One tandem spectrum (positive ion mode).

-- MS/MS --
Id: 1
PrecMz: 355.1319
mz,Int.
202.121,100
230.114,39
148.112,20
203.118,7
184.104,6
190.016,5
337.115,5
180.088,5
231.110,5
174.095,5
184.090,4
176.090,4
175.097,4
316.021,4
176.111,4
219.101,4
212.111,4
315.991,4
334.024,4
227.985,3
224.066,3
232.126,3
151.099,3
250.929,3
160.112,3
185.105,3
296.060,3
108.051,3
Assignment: By mass alone: 148.112 C10H14N+. Candidate ion formulas, none certain: C16H23N2O5S+ (score 0.13, explains 82%). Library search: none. It comes off at 32 s.

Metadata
Source given for the study: animalia
Mass spectrometer: maXis
Preparation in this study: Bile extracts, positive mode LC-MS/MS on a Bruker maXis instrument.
Material: bile
Method: positive mode LC-MS/MS, maXis
Data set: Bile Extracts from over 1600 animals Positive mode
